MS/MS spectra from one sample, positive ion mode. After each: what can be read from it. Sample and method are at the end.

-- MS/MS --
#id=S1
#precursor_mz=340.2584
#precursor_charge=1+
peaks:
(114.0909,24)
(209.1643,143) <C12H21N2O+ (loss of C6H13NO2)>
(226.1909,24)
(227.1748,152) <C12H23N2O2+ (loss of C6H11NO)>
(322.2478,1000) <C18H32N3O2+ (loss of H2O)>
(323.2512,137)
(340.2582,888) <C18H34N3O3+ (precursor)>
Likely O=C1CCCCCNC(=O)CCCCCNC(=O)CCCCCN1 (C18H33N3O3, [M+H]+). (p = 0.75). Retention time: 3.3 min.
Ranked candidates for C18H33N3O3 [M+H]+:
  O=C1CCCCCNC(=O)CCCCCNC(=O)CCCCCN1: 75%
  none of these: 25%

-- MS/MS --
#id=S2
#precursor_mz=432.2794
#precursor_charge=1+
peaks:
(87.0436,43) <C4H7O2+>
(89.0592,812) <C4H9O2+>
(107.0697,69) <C4H11O3+>
(131.0698,30)
(133.0854,1000) <C6H13O3+>
(177.1115,275) <C8H17O4+>
(221.1377,28)
(415.2522,43) <C18H39O10+ (loss of NH3)>
Likely Nonaethylene glycol, OCCOCCOCCOCCOCCOCCOCCOCCOCCO (C18H38O10, [M+NH4]+). (p = 0.88). Retention time: 3.4 min.
Ranked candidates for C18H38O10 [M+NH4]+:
  Nonaethylene glycol, OCCOCCOCCOCCOCCOCCOCCOCCOCCO: 88%
  none of these: 12%

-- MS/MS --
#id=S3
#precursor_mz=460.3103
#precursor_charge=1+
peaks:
(87.0436,43) <C4H7O2+>
(89.0592,741) <C4H9O2+>
(90.0625,22)
(103.0384,43) <C4H7O3+>
(107.0697,64) <C4H11O3+>
(131.0698,29)
(133.0854,1000) <C6H13O3+>
(134.0886,49)
(151.0958,26)
(177.1115,289) <C8H17O4+>
(221.1377,37)
(239.1478,27)
(283.1739,26)
(371.2260,24)
(415.2520,75) <C18H39O10+ (loss of C2H7N)>
[M+NH4]+ of C20H42O10; best candidate, uncertain: PEG-10EO, CCOCCOCCOCCOCCOCCOCCOCCOCCOCCO. (p = 0.55). Retention time: 3.5 min.
Ranked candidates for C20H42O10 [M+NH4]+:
  PEG-10EO, CCOCCOCCOCCOCCOCCOCCOCCOCCOCCO: 55%
  none of these: 45%

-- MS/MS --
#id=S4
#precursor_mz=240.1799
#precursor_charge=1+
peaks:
(59.0498,122) <C3H7O+ (loss of C7H19NO4)>
(70.0653,49)
(72.0802,74)
(86.0957,76)
(103.0748,1000) <C5H11O2+ (loss of C5H15NO3)>
(133.0852,48)
(147.1011,278) <C7H15O3+ (loss of C3H11NO2)>
(168.1379,51) <C10H18NO+ (loss of H8O4)>
(180.0649,63)
(180.1017,56)
(182.1537,83)
(208.0610,57)
(208.0975,59)
(222.0913,115)
(222.1126,120)
(222.1490,58)
(222.1855,213)
(223.1539,125) <C10H23O5+ (loss of NH3)>
Likely Tetraglyme, COCCOCCOCCOCCOC (C10H22O5, [M+NH4]+). Likely class: Organooxygen compounds. (p = 0.85). Retention time: 3.5 min.
Ranked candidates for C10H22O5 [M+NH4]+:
  Tetraglyme, COCCOCCOCCOCCOC: 85%
  none of these: 15%

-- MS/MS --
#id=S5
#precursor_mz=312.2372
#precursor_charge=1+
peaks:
(73.0644,77) <C4H9O+>
(87.0437,1000) <C4H7O2+>
(89.0593,365) <C4H9O2+>
(96.0439,52)
(103.0749,67) <C5H11O2+>
(107.0698,53) <C4H11O3+>
(117.0907,218) <C6H13O2+ (loss of C8H21NO4)>
(131.0700,266) <C6H11O3+ (loss of C8H23NO3)>
(133.0856,423) <C6H13O3+ (loss of C8H21NO3)>
(147.1011,64) <C7H15O3+ (loss of C7H19NO3)>
(157.0856,44) <C8H13O3+ (loss of C6H21NO3)>
(161.1170,59) <C8H17O3+ (loss of C6H17NO3)>
(175.0961,462)
(177.1120,121)
(209.1378,66) <C9H21O5+ (loss of C5H13NO)>
(263.1485,55)
(267.1796,234) <C12H27O6+ (loss of C2H7N)>
(280.1748,68)
Ion C14H34NO6+, likely [M+NH4]+ of C14H30O6; structure open. (p = 0.74). Retention time: 3.6 min.

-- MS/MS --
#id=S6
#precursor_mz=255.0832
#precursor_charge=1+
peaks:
(126.0541,30)
(151.0742,30) <C9H11O2+ (loss of CH5NaO4)>
(177.0905,31)
(195.0627,634) <C8H12NaO4+ (loss of C2H4O2)>
(195.1003,47)
(209.0793,33)
(209.1163,43)
(213.1019,41)
(219.1004,60)
(219.1502,58)
(223.0580,45)
(223.0937,47)
(227.0706,50)
(237.0736,42)
(237.1107,81)
(237.1597,243)
(237.1940,51)
(255.0840,1000) <C10H16NaO6+ (precursor)>
Ion C10H16NaO6+, likely [M+Na]+ of C10H16O6; structure open. (p = 0.84). Retention time: 3.6 min.

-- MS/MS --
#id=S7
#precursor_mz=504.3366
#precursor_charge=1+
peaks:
(87.0436,57) <C4H7O2+>
(89.0592,765) <C4H9O2+>
(107.0698,76) <C4H11O3+>
(131.0698,32)
(133.0855,1000) <C6H13O3+>
(151.0961,20)
(177.1115,267) <C8H17O4+>
(221.1373,28)
(283.1750,20)
(459.2778,41) <C20H43O11+ (loss of C2H7N)>
[M+NH4]+ of C22H46O11; best candidate, uncertain: CCOCCOCCOCCOCCOCCOCCOCCOCCOCCOCCO. (p = 0.64). Retention time: 3.6 min.
Ranked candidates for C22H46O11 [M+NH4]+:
  CCOCCOCCOCCOCCOCCOCCOCCOCCOCCOCCO: 64%
  OCCOCCOCCOCCOCCCCOCCOCCOCCOCCOCCO: 3%
  none of these: 33%

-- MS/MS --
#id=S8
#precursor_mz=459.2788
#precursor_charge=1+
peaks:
(87.0436,77) <C4H7O2+>
(89.0592,1000) <C4H9O2+>
(107.0697,84) <C4H11O3+>
(130.0857,30)
(131.0698,30)
(133.0854,806) <C6H13O3+>
(177.1115,120) <C8H17O4+>
Likely decaethylene glycol, OCCOCCOCCOCCOCCOCCOCCOCCOCCOCCO (C20H42O11, [M+H]+). Likely class: Organooxygen compounds. (p = 0.72). Retention time: 3.7 min.
Ranked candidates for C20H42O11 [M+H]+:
  decaethylene glycol, OCCOCCOCCOCCOCCOCCOCCOCCOCCOCCO: 72%
  none of these: 28%

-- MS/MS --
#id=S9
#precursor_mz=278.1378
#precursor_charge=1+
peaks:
(246.1120,1000) <C14H16NO3+ (loss of CH4O)>
(247.1152,101)
(278.1382,252) <C15H20NO4+ (precursor)>
Ion C15H20NO4+, likely [M+H]+ of C15H19NO4; structure open. (p = 0.83). Retention time: 3.9 min.

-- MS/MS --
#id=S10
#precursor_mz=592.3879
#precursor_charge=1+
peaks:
(87.0435,102) <C4H7O2+>
(89.0592,869) <C4H9O2+>
(107.0698,79) <C4H11O3+>
(117.0901,25)
(130.0859,27)
(131.0697,45) <C6H11O3+>
(133.0854,1000) <C6H13O3+>
(175.0960,25)
(177.1115,243) <C8H17O4+>
(221.1387,21)
Ion C26H58NO13+, likely [M+NH4]+ of C26H54O13; structure open. Likely class: Organooxygen compounds. (p = 0.77). Retention time: 4.0 min.
Ranked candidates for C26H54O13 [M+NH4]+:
  CCOCCOCCOCCOCCOCCOCCOCCOCCOCCOCCOCCOCCO: 43%
  OCCOCCOCCOCCOCCOCCCCOCCOCCOCCOCCOCCOCCO: 5%
  none of these: 52%

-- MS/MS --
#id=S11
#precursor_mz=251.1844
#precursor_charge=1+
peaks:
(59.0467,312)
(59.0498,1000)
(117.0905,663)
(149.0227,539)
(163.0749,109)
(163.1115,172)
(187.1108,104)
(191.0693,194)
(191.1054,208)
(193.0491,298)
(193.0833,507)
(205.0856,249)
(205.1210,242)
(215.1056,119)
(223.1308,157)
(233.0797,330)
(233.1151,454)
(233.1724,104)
Ion C12H27O5+, likely [M+H]+ of C12H26O5; structure open. Retention time: 4.1 min.

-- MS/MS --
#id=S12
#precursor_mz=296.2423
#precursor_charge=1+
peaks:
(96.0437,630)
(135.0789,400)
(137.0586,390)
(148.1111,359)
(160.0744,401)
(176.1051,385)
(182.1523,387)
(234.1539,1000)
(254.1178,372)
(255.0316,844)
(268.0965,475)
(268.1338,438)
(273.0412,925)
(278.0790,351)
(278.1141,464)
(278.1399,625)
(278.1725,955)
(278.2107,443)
Fragments with one fitting formula: 96.0437 C5H6NO+. No confident formula. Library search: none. Retention time: 4.2 min.

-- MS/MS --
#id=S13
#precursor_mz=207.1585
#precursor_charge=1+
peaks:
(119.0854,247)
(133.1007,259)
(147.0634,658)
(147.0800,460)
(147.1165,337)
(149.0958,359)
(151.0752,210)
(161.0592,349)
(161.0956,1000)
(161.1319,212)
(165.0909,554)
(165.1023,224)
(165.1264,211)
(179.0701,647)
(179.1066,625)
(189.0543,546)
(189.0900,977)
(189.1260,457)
Composition C10H23O4+; not identified further. A better scan would help confirm this. Retention time: 4.2 min.

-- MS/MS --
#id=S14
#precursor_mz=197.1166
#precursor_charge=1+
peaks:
(135.1166,372) <C10H15+ (loss of CH2O3)>
(179.1063,1000) <C11H15O2+ (loss of H2O)>
(185.0373,311)
(187.0535,428)
(191.0487,324)
Ion C11H17O3+, likely [M+H]+ of C11H16O3; structure open. (p = 0.78). Retention time: 4.3 min.
Ranked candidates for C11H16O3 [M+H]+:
  Loliolide, CC1(C)CC(O)CC2(C)OC(=O)C=C12: 48%
  CC1(C)CC(O)CC2(C)OC1=CC2=O: 28%
  none of these: 24%

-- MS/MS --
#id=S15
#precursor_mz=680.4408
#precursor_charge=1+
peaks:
(87.0435,136) <C4H7O2+>
(89.0592,931) <C4H9O2+>
(107.0698,83) <C4H11O3+>
(117.0905,32)
(130.0856,29)
(131.0699,59) <C6H11O3+>
(133.0855,1000) <C6H13O3+>
(177.1116,194) <C8H17O4+>
(221.1392,27)
Ion C30H66NO15+, likely [M+NH4]+ of C30H62O15; structure open. (p = 0.87). Retention time: 4.3 min.
Ranked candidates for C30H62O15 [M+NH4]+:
  CCOCCOCCOCCOCCOCCOCCOCCOCCOCCOCCOCCOCCOCCOCCO: 43%
  OCCOCCOCCOCCOCCOCCOCCCCOCCOCCOCCOCCOCCOCCOCCO: 17%
  none of these: 40%

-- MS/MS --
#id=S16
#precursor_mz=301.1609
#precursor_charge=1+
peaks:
(114.0909,116) <C6H12NO+ (loss of C5H9N5O3)>
(163.0722,1000) <C6H7N6+ (loss of C5H14O4)>
(165.0876,27)
(177.0878,123)
(195.0986,95) <C7H11N6O+ (loss of C4H10O3)>
(207.0984,62) <C8H11N6O+ (loss of C3H10O3)>
(209.1142,22)
(225.1088,103) <C8H13N6O2+ (loss of C3H8O2)>
(239.1246,146) <C9H15N6O2+ (loss of C2H6O2)>
(269.1339,24)
(301.1612,582) <C11H21N6O4+ (precursor)>
Best ion formula, uncertain: C11H21N6O4+. (p = 0.70). Retention time: 4.3 min.
Ranked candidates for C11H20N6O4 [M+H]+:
  COCNc1nc(NC(C)=O)nc(N(COC)COC)n1: 10%
  none of these: 90%

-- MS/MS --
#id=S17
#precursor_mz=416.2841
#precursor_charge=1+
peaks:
(73.0645,307) <C4H9O+>
(89.0593,960) <C4H9O2+>
(117.0905,989) <C6H13O2+>
(121.0644,109) <C8H9O+>
(133.0855,1000) <C6H13O3+>
(137.0596,212) <C8H9O2+>
(144.0798,93)
(148.1112,73)
(153.0541,78) <C8H9O3+>
(161.1165,223) <C8H17O3+>
(166.0841,77)
(177.1106,268) <C8H17O4+>
(246.1144,109)
(251.1297,107)
(384.1793,81)
(388.3900,74)
(398.1227,137)
(398.1982,113)
Likely 3,6,9,12,15,18,21,24-octaoxahexacosan-1-ol, CCOCCOCCOCCOCCOCCOCCOCCOCCO (C18H38O9, [M+NH4]+). (p = 0.70). Retention time: 4.4 min.
Ranked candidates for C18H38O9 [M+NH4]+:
  3,6,9,12,15,18,21,24-octaoxahexacosan-1-ol, CCOCCOCCOCCOCCOCCOCCOCCOCCO: 70%
  none of these: 30%

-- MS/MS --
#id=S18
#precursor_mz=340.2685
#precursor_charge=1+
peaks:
(59.0496,184) <C3H7O+>
(73.0280,231) <C3H5O2+>
(80.0540,112)
(87.0435,105) <C4H7O2+>
(89.0592,1000) <C4H9O2+>
(102.0673,92)
(103.0749,519) <C5H11O2+>
(107.0700,82) <C4H11O3+>
(114.0909,81)
(117.0906,193) <C6H13O2+>
(133.0854,625) <C6H13O3+>
(161.1169,221) <C8H17O3+ (loss of C8H21NO3)>
(177.1121,137) <C8H17O4+ (loss of C8H21NO2)>
(210.1481,298)
(219.1594,76)
(283.1732,72)
(295.2104,164) <C14H31O6+ (loss of C2H7N)>
(322.2400,79)
Best ion formula, uncertain: C16H38NO6+. (p = 0.57). Retention time: 4.4 min.

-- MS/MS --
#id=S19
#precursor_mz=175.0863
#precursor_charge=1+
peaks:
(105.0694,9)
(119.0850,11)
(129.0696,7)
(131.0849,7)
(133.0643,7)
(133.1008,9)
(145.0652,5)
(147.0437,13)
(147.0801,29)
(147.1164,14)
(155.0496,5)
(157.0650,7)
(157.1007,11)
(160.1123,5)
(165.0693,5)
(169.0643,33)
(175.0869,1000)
Composition C10H11N2O+; not identified further. Retention time: 4.4 min.

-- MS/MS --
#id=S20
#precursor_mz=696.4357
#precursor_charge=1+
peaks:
(87.0435,148) <C4H7O2+>
(89.0591,1000) <C4H9O2+>
(107.0697,82) <C4H11O3+>
(117.0903,29)
(130.0854,28)
(131.0697,63) <C6H11O3+>
(133.0853,922) <C6H13O3+>
(175.0961,25)
(177.1114,187) <C8H17O4+>
Likely HO-PEG15-OH, OCCOCCOCCOCCOCCOCCOCCOCCOCCOCCOCCOCCOCCOCCOCCO (C30H62O16, [M+NH4]+). Likely class: Organooxygen compounds. (p = 0.89). Retention time: 4.4 min.
Ranked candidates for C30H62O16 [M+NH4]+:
  HO-PEG15-OH, OCCOCCOCCOCCOCCOCCOCCOCCOCCOCCOCCOCCOCCOCCOCCO: 89%
  none of these: 11%

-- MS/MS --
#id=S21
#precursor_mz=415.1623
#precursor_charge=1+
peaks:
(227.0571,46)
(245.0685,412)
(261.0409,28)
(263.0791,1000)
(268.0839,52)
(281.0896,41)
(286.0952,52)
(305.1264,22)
Likely metal adduct ion. (p = 0.54). Retention time: 4.5 min.

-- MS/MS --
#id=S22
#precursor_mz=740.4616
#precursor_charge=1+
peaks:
(73.0650,20)
(87.0435,199) <C4H7O2+>
(89.0591,1000) <C4H9O2+>
(107.0696,81) <C4H11O3+>
(117.0907,32)
(130.0859,30)
(131.0699,75) <C6H11O3+>
(133.0854,910) <C6H13O3+>
(175.0960,27)
(177.1114,186) <C8H17O4+>
(247.9496,20)
Likely HO-PEG16-OH, OCCOCCOCCOCCOCCOCCOCCOCCOCCOCCOCCOCCOCCOCCOCCOCCO (C32H66O17, [M+NH4]+). Likely class: Organooxygen compounds. (p = 0.84). Retention time: 4.6 min.
Ranked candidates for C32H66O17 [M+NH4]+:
  HO-PEG16-OH, OCCOCCOCCOCCOCCOCCOCCOCCOCCOCCOCCOCCOCCOCCOCCOCCO: 84%
  none of these: 16%

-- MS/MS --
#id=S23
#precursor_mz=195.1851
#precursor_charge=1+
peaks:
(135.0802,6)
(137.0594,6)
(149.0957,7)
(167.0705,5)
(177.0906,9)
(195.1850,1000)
Best ion formula, uncertain: C12H23N2+. Retention time: 4.6 min.

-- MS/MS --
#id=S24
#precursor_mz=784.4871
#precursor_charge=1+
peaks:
(87.0437,245) <C4H7O2+>
(89.0592,1000) <C4H9O2+>
(107.0695,100) <C4H11O3+>
(125.0598,62) <C7H9O2+>
(131.0138,54)
(131.0697,89) <C6H11O3+>
(133.0855,940) <C6H13O3+>
(177.1114,172) <C8H17O4+>
(250.7635,52)
(267.3149,55)
(288.1272,51) <C9H22NO9+>
(334.3748,59)
(337.3137,60)
(409.9409,52)
(437.1794,56)
(469.3912,55)
(484.9348,57)
(736.8599,62)
Likely HO-PEG17-OH, OCCOCCOCCOCCOCCOCCOCCOCCOCCOCCOCCOCCOCCOCCOCCOCCOCCO (C34H70O18, [M+NH4]+). (p = 0.85). Retention time: 4.7 min.
Ranked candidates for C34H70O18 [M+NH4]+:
  HO-PEG17-OH, OCCOCCOCCOCCOCCOCCOCCOCCOCCOCCOCCOCCOCCOCCOCCOCCOCCO: 85%
  none of these: 15%

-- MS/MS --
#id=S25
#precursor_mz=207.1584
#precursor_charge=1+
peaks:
(55.0546,30)
(57.0701,52) <C4H9+ (loss of C6H14O4)>
(83.0850,69) <C6H11+ (loss of C4H12O4)>
(89.0591,1000) <C4H9O2+ (loss of C6H14O2)>
(101.0955,178) <C6H13O+ (loss of C4H10O3)>
(107.0698,126) <C4H11O3+ (loss of C6H12O)>
(130.0858,27)
(133.0853,245) <C6H13O3+ (loss of C4H10O)>
(145.1219,54) <C8H17O2+ (loss of C2H6O2)>
(151.0959,212) <C6H15O4+ (loss of C4H8)>
(161.0952,38)
(165.0903,79)
(175.0380,32)
(179.0707,27)
(179.1055,27)
(189.0894,42)
(189.1260,35)
(193.0605,29)
[M+H]+ of C10H22O4; best candidate, uncertain: Triethylene glycol monobutyl ether, CCCCOCCOCCOCCO. Likely class: Organooxygen compounds. (p = 0.64). Retention time: 4.8 min.
Ranked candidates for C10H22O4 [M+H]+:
  Triethylene glycol monobutyl ether, CCCCOCCOCCOCCO: 64%
  none of these: 36%

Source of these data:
Source given for the study: environmental samples
Acquired on: LTQ Orbitrap Elite
Sample metadata: material: sea spray aerosol on filter
Title: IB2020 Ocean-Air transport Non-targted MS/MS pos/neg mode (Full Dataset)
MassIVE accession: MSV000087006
